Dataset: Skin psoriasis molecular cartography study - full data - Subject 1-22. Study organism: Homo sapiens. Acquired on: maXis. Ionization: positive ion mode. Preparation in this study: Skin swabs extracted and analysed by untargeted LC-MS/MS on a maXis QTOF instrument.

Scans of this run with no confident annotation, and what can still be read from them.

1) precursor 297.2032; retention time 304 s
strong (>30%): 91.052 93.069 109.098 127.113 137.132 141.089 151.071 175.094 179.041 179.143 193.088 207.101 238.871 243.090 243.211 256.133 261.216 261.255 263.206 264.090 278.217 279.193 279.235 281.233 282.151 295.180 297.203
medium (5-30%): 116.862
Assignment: Composition C15H30NaO4+; not identified further. Another ion of the same compound would help confirm this. Much of the strong signal is not assigned to this ion.

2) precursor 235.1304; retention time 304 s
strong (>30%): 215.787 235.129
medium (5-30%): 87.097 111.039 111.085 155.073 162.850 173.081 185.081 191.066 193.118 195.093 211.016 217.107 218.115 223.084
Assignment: Ion formula probably C12H20NaO3+. Another ion of the same compound would help confirm this. Much of the strong signal is not assigned to this ion.

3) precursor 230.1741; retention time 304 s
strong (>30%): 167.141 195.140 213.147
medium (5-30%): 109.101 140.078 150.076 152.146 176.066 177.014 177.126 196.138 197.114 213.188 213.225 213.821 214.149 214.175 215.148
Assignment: Composition C12H24NO3+; not identified further. Much of the strong signal is not assigned to this ion.

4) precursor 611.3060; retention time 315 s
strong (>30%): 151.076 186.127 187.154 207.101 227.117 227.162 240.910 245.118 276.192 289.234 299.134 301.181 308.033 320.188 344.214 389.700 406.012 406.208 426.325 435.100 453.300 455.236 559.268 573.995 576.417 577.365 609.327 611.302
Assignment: Composition C29H48NaO12+; not identified further. A better scan would help confirm this.

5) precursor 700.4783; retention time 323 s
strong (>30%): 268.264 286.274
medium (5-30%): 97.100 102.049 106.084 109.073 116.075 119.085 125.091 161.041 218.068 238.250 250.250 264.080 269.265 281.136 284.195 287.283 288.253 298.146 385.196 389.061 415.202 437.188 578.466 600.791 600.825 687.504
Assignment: Low-mass fragments fit 119.085 C9H11+, 97.100 C7H13+.

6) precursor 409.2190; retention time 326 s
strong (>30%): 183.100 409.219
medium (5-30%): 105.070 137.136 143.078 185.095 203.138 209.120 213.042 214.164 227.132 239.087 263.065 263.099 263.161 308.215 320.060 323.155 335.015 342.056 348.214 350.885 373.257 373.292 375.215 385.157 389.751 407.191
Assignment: Losses from the precursor: C6H10O4 to 263.161. Low-mass fragments fit 105.070 C8H9+.

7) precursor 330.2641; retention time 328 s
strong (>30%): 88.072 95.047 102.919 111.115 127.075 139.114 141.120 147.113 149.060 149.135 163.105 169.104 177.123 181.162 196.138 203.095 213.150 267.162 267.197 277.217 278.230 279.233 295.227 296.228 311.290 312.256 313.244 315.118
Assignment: Composition C18H36NO4+; not identified further. Much of the strong signal is not assigned to this ion.

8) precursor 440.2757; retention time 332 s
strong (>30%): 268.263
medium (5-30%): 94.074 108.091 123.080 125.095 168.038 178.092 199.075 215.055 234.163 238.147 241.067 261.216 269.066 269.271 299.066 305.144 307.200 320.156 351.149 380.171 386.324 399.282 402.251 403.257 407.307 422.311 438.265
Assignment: Ion formula probably C20H43NO7P+.

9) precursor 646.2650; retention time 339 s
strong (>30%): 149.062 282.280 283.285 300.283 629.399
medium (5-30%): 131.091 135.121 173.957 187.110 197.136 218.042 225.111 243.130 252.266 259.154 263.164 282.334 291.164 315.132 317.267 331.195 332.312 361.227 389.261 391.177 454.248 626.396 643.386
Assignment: Ion formula probably C36H40NO10+. Another ion of the same compound would help confirm this.

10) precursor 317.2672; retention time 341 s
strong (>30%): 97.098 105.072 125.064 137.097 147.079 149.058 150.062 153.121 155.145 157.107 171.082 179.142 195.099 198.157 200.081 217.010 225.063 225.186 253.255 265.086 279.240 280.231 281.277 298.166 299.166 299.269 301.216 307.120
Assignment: Ion formula probably C18H37O4+. A better scan would help confirm this. Much of the strong signal is not assigned to this ion.

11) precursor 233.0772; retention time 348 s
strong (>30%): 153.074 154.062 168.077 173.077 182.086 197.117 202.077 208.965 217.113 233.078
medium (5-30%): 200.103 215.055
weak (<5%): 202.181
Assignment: Ion formula probably C11H14NaO4+. A better scan would help confirm this. Much of the strong signal is not assigned to this ion.

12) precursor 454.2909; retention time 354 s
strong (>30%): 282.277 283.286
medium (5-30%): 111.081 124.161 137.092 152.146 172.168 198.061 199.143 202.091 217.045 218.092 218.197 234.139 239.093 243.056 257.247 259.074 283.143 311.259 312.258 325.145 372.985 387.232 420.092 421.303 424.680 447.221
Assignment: Tentatively GPNAE 16:0, CCCCCCCCCCCCCCCC(=O)NCCOP(=O)(O)OCC(O)CO or a related isomer (C21H44NO7P, [M+H]+). A better scan would help confirm this. Estimated probability 0.52.
Ranked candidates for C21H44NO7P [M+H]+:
  GPNAE 16:0, CCCCCCCCCCCCCCCC(=O)NCCOP(=O)(O)OCC(O)CO, p=36%
  CCCCCCCCCCCCCCCC(=O)C(CN)OP(=O)(O)OCC(O)CO, p=3%
  something else, p=61%
Assigned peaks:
  111.081: C7H11O+
  172.168: C10H22NO+
  257.247: C16H33O2+
  282.277: C18H36NO+
  311.259: C19H35O3+
  387.232: C20H36O5P+ (loss of CH9NO2)

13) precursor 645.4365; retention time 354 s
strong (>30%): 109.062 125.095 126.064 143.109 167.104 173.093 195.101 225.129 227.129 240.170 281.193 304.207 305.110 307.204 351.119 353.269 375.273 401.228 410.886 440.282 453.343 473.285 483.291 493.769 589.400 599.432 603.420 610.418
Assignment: Ion formula probably C38H61O8+.

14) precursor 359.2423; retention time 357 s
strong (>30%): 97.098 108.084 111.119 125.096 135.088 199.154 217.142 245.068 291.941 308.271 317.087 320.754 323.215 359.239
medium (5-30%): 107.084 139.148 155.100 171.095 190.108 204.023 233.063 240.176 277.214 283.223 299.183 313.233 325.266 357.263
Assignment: Low-mass fragments fit 139.148 C10H19+.

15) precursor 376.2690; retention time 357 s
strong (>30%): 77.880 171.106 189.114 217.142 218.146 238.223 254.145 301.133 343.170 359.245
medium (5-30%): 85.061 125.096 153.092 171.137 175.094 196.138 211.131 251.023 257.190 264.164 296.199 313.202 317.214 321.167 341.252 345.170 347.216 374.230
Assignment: Tentative formulas, best first: C19H38NO6+, score 0.33.
